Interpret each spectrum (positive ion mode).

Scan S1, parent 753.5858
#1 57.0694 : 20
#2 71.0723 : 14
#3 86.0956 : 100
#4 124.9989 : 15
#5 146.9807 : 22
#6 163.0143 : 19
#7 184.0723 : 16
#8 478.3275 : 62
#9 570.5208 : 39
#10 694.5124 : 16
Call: Main product ions: 570.5208 C38H68NO2+, 478.3275 C24H49NO6P+, 86.0956 C5H12N+. C41H83N2NaO6P+; most likely C41H83N2O6P as [M+Na]+. No structure assigned. (p = 0.77). Elutes at 876 s.

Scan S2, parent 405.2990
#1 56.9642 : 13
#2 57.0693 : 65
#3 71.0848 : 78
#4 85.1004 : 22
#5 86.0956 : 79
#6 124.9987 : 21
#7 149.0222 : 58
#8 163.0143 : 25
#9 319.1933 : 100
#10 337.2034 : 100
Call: By mass alone: 86.0956 C5H12N+, 85.1004 C6H13+, 71.0848 C5H11+, 57.0693 C4H9+. Elutes at 884 s.

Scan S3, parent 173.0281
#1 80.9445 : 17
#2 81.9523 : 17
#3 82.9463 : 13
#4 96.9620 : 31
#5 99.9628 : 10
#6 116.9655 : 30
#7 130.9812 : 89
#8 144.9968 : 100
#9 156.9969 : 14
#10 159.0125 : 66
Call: Reads as inorganic or metal-containing ion. A better scan would help confirm this. (p = 0.78). Elutes at 876 s.

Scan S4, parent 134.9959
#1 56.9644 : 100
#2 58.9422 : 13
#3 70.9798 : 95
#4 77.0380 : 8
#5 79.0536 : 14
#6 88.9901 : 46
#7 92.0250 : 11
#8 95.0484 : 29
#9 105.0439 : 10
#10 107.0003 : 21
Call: Likely calcium adduct ion: CaC2H7O4+. (p = 0.93). Elutes at 888 s.

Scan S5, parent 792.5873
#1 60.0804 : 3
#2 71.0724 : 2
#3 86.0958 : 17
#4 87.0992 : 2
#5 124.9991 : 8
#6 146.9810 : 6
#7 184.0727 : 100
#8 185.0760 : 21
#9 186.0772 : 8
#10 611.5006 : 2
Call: Peaks explained: 184.0727 C5H15NO4P+, 86.0958 C5H12N+. Likely the lipid PC O-38:6 (C46H82NO7P, [M+H]+). (p = 0.88). Elutes at 886 s.

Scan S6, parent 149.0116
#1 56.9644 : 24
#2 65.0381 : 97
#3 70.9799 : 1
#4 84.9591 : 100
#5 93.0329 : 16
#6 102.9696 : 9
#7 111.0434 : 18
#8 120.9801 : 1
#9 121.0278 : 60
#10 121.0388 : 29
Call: Likely calcium adduct ion: CaC3H9O4+. A better scan would help confirm this. (p = 0.94). Elutes at 888 s.

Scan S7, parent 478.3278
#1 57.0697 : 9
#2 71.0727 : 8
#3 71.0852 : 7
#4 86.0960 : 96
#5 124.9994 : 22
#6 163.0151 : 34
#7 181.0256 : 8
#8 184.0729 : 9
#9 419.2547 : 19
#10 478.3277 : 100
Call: Fragments: 184.0729 C5H15NO4P+, 181.0256 C5H10O5P+, 163.0151 C5H8O4P+, 124.9994 C2H6O4P+, 86.0960 C5H12N+, 57.0697 C4H9+. Tentatively the lipid LPC 16:0 (C24H50NO7P, [M+H-H2O]+). (p = 0.56). Elutes at 875 s.

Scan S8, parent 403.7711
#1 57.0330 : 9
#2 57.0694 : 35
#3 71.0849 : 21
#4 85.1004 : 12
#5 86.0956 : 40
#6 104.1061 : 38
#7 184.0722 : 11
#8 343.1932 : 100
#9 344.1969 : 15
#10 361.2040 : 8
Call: By mass alone: 104.1061 C5H14NO+, 86.0956 C5H12N+, 85.1004 C6H13+, 71.0849 C5H11+, 57.0694 C4H9+. Often a marker: 104.1061 (choline); isomers are possible. Elutes at 887 s.

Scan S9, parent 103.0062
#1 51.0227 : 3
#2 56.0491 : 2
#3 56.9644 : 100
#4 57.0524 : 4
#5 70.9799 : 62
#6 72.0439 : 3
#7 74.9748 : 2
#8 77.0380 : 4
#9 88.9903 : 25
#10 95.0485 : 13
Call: Likely calcium adduct ion: CaC2H7O2+. (p = 0.65). Elutes at 877 s.

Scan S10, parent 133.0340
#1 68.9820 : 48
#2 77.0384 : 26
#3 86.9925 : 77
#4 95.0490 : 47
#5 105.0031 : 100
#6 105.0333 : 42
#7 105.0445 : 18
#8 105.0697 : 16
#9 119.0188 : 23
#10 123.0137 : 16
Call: Likely magnesium adduct ion: MgC3H9O4+. (p = 0.97). Elutes at 875 s.

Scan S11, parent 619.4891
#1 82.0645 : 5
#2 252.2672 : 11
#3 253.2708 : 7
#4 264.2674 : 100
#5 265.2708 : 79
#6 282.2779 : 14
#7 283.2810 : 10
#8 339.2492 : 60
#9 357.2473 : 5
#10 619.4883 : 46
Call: Tentative composition C36H68NaO6+. A better scan would help confirm this. Some main peaks are unassigned, so the spectrum may be mixed. Elutes at 885 s.

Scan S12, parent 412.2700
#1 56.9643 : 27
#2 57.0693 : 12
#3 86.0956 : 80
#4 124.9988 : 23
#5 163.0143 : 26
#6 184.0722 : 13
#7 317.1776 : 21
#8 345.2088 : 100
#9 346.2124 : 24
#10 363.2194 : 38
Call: By mass alone: 86.0956 C5H12N+, 57.0693 C4H9+. Elutes at 887 s.

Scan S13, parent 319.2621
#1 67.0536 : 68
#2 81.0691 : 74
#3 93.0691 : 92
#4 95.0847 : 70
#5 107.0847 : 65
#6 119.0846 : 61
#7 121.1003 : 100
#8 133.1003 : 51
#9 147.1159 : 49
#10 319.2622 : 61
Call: Peaks explained: 121.1003 C9H13+, 93.0691 C7H9+, 81.0691 C6H9+. Tentatively the lipid FA 20:3;O methyl ester (C21H36O3, [M+H-H2O]+). (p = 0.74). Elutes at 876 s.

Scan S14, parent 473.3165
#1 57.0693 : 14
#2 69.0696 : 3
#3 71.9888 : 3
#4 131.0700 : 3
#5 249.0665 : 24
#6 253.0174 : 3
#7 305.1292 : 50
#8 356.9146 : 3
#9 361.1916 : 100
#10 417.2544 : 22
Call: C29H46O3P+; most likely C29H45O3P as [M+H]+. No structure assigned. Elutes at 880 s.

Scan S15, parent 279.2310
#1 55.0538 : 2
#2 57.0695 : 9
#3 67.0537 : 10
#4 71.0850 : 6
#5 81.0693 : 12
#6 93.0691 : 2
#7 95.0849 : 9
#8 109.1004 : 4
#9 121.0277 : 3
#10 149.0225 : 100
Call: Ion formula C18H31O2+; adduct and structure open. Some main peaks are unassigned, so the spectrum may be mixed. Elutes at 880 s.

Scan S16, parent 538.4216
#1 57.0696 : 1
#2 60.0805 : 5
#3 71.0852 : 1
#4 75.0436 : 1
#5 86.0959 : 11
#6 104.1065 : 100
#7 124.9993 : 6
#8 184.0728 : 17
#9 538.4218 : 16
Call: C28H61NO6P+; most likely C28H60NO6P as [M+H]+. No structure assigned. Class: Glycerophospholipids. (p = 0.88). Elutes at 884 s.

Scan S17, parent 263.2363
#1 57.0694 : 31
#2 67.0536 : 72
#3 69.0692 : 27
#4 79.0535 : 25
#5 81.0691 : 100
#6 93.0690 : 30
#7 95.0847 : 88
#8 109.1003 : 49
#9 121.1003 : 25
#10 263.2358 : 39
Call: Ion formula C18H31O+; adduct and structure open. Class: Fatty Acyls. (p = 1.00). Elutes at 879 s.

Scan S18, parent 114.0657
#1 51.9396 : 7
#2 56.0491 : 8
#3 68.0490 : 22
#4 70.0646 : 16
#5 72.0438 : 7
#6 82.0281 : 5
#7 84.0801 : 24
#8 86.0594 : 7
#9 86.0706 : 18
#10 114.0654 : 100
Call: Neutral losses: CO to 86.0706. C4H8N3O+; most likely C4H7N3O as [M+H]+. No structure assigned. Elutes at 875 s.

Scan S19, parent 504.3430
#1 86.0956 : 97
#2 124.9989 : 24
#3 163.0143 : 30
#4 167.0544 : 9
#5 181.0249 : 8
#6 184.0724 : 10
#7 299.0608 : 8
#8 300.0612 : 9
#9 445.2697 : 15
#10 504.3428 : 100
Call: Tentative composition C26H51NO6P+. Class: Glycerophospholipids. (p = 0.84). Elutes at 886 s.

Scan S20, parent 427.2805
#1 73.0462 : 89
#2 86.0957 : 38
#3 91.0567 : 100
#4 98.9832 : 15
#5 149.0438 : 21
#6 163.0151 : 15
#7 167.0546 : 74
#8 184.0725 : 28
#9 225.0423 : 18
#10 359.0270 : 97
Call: Reads as siloxane background ion. (p = 0.95). Elutes at 885 s.

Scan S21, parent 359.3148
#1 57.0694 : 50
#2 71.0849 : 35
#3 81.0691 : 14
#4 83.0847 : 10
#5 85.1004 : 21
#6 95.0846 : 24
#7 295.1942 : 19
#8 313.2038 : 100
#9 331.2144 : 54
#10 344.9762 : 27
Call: Ion formula C21H43O4+; adduct and structure open. Some main peaks are unassigned, so the spectrum may be mixed. Elutes at 879 s.

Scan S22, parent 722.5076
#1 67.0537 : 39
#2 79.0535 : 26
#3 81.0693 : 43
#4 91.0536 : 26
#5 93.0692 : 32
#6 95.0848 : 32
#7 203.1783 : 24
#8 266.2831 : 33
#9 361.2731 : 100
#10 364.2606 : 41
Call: Tentatively the lipid PE O-34:3 (C39H74NO7P, [M+Na]+). This ion alone may not settle the call. (p = 0.56). Elutes at 883 s.

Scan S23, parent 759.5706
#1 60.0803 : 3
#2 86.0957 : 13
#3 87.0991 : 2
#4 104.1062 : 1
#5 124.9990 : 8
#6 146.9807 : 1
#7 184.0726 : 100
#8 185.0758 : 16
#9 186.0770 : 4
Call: Likely the lipid PC 34:2 (C42H80NO8P, [M+H]+). What was isolated is the M+1 isotope of that ion. (p = 0.87). Elutes at 884 s.

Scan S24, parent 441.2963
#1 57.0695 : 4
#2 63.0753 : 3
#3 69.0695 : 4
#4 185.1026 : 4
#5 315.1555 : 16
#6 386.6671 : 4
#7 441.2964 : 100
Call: Peaks explained: 315.1555 C17H24NaO4+, 69.0695 C5H9+, 57.0695 C4H9+. [M+Na]+ of C26H42O4; a weak lead is Diisononyl phthalate, CC(C)CCCCCCOC(=O)c1ccccc1C(=O)OCCCCCCC(C)C or something close to it. Class: Benzene and substituted derivatives. (p = 0.54). Elutes at 878 s.
Ranked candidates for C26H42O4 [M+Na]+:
0.54 Diisononyl phthalate, CC(C)CCCCCCOC(=O)c1ccccc1C(=O)OCCCCCCC(C)C
0.05 Bis(3,5,5-trimethylhexyl) phthalate, CC(CCOC(=O)c1ccccc1C(=O)OCCC(C)CC(C)(C)C)CC(C)(C)C
0.03 bis(2-ethylheptyl) benzene-1,2-dicarboxylate, CCCCCC(CC)COC(=O)c1ccccc1C(=O)OCC(CC)CCCCC
0.38 something else

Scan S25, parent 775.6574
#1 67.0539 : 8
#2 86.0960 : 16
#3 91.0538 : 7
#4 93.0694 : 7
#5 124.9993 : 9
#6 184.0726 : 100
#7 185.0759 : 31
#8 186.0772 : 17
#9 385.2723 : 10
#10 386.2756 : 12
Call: Tentatively the lipid SM 39:1;O2 (C44H89N2O6P, [M+H]+). What was isolated is the M+2 isotope of that ion. (p = 0.54). Elutes at 878 s.

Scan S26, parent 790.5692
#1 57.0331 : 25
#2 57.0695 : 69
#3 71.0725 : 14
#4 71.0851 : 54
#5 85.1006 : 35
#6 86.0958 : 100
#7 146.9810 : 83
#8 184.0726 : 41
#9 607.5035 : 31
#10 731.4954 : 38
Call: Main product ions: 146.9810 C2H5NaO4P+, 86.0958 C5H12N+, 71.0851 C5H11+, 57.0695 C4H9+. Tentatively the lipid PC O-36:4 (C44H82NO7P, [M+Na]+). (p = 0.55). Elutes at 887 s.

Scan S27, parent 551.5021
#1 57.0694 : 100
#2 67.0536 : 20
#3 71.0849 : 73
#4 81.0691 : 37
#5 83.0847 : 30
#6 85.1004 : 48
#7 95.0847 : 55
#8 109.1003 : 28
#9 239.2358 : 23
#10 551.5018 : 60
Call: Tentative composition C35H67O4+. Elutes at 879 s.

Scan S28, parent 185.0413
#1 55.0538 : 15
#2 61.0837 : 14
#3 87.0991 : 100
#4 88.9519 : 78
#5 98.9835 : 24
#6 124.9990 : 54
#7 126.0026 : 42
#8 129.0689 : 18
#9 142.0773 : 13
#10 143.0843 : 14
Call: Tentative composition C6H10NaO5+. The call may need more than this one scan. Some main peaks are unassigned, so the spectrum may be mixed. Elutes at 881 s.

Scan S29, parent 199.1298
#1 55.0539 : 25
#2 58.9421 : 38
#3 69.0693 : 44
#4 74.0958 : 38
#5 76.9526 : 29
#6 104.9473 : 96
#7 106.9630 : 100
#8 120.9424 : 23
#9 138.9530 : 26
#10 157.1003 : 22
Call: By mass alone: 74.0958 C4H12N+. Elutes at 885 s.

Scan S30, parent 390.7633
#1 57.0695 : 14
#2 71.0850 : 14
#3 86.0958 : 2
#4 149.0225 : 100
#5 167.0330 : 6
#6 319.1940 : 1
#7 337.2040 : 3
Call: By mass alone: 71.0850 C5H11+, 57.0695 C4H9+. Elutes at 875 s.

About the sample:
Species: Homo sapiens
Instrument: Orbitrap Fusion Lumos
Preparation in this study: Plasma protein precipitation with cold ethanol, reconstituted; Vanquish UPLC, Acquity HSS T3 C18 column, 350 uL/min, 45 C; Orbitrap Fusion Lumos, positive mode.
Material: plasma (NIST RM 8231 suite)
Method: C18 HSS T3, positive mode
Group: suite 3 material C
Extract: cold ethanol protein precipitation
Project: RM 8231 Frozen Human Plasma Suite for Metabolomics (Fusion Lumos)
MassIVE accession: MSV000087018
